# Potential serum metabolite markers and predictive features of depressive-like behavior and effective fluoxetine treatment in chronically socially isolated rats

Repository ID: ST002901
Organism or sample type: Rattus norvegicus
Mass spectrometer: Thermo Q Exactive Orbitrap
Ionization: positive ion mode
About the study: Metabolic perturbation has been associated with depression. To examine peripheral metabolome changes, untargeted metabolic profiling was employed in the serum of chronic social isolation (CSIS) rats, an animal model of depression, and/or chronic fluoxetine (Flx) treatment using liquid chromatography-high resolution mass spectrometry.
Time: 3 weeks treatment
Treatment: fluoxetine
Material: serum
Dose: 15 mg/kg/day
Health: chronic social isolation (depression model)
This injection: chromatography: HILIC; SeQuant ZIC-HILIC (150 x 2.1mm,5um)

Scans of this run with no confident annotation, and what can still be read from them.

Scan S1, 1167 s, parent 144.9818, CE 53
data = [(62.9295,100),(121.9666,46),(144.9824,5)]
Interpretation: Likely inorganic or metal-containing ion. (p = 0.65)

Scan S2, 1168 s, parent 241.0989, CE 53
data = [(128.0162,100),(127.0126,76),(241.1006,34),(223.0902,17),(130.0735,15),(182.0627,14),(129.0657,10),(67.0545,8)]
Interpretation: Losses from the precursor: H2O to 223.0902.

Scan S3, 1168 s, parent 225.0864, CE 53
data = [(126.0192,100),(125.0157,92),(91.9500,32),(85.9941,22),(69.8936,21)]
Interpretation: Best ion formula, uncertain: C10H13N2O4+. Some main peaks are unassigned, so the spectrum may be mixed.

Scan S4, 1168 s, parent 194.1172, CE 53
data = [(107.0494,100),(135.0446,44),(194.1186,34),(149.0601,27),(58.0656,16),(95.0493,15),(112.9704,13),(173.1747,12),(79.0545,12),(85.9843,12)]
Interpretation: Losses from the precursor: C2H7N to 149.0601, C3H9N to 135.0446.

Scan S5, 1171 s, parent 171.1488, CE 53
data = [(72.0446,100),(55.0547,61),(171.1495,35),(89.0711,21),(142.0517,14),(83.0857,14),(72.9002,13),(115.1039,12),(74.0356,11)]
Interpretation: [M+H]+ of C9H18N2O; best candidate, uncertain: 3-Cyclohexyl-1,1-dimethylurea, CN(C)C(=O)NC1CCCCC1. (p = 0.51).
Peak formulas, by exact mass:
- 171.1495 precursor
- 89.0711 C3H9N2O+ loss of C6H10
- 83.0857 C6H11+ loss of C3H8N2O
- 72.0446 C3H6NO+ loss of C6H13N
- 55.0547 C4H7+
Structure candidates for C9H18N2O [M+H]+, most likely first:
- 3-Cyclohexyl-1,1-dimethylurea, CN(C)C(=O)NC1CCCCC1 (0.51)
- not listed (0.49)

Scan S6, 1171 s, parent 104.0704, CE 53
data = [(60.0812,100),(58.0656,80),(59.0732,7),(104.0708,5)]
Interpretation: C4H10NO2+; most likely C4H9NO2 as [M+H]+. No structure assigned. (p = 0.74) The spectrum may be mixed.
Peak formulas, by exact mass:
- 104.0708 precursor
- 60.0812 C3H10N+ loss of CO2
- 58.0656 C3H8N+ loss of CH2O2

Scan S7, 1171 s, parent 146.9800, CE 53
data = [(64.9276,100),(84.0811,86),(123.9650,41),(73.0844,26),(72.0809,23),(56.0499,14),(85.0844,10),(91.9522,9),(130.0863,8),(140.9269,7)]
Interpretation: No annotation. The spectrum may be mixed.

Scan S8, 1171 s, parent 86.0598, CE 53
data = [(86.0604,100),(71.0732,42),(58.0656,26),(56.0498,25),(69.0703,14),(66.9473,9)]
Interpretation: C4H8NO+; most likely C4H7NO as [M+H]+. No structure assigned. The spectrum may be mixed.

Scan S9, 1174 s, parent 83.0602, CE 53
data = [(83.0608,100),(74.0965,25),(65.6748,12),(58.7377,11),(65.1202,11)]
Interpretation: The ion is C4H7N2+. A better scan would help confirm this.

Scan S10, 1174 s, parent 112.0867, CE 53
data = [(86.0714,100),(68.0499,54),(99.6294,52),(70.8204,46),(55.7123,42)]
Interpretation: The ion is C5H10N3+. Possibly formed in the source. (p = 1.00).
Peak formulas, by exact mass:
- 86.0714 C3H8N3+ loss of C2H2
- 68.0499 C4H6N+ loss of CH4N2

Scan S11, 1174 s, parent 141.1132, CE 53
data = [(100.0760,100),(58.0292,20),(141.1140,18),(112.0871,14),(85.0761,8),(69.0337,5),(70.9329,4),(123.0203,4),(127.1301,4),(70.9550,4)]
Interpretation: The ion is C6H13N4+. Some main peaks are unassigned, so the spectrum may be mixed.

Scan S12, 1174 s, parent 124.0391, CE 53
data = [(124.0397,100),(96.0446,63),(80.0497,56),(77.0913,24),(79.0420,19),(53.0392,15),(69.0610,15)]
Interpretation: Likely nicotinic acid, O=C(O)c1cccnc1 or a close isomer (C6H5NO2, [M+H]+). (p = 0.71) The spectrum may be mixed.
Peak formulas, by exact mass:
- 124.0397 precursor
- 96.0446 C5H6NO+ loss of CO
- 80.0497 C5H6N+ loss of CO2
- 79.0420 C5H5N+•
- 53.0392 C4H5+ loss of C2HNO2
Structure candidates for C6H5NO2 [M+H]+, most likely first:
- nicotinic acid, O=C(O)c1cccnc1 (0.35)
- Isonicotinic acid, O=C(O)c1ccncc1 (0.07)
- 1,4-dihydrofuro[3,4-b]pyrrol-6-one, O=C1OCc2cc[nH]c21 (0.03)
- not listed (0.55)

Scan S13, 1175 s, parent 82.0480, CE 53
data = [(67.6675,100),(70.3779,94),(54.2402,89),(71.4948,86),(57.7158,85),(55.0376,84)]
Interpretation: The ion is C4H5N2+. What was isolated is the M+1 isotope of that ion.

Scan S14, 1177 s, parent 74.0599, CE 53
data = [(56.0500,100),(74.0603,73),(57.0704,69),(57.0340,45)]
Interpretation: [M+H]+ of C3H7NO; best candidate, uncertain: Aminoacetone, CC(=O)CN. (p = 0.50) The spectrum may be mixed.
Peak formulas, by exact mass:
- 74.0603 precursor
- 57.0340 C3H5O+ loss of NH3
- 56.0500 C3H6N+ loss of H2O
Structure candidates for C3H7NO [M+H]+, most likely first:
- Aminoacetone, CC(=O)CN (0.50)
- not listed (0.50)

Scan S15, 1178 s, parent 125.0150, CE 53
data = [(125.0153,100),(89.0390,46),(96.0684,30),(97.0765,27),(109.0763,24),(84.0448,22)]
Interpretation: The ion is C7H6Cl+. A better scan would help confirm this.
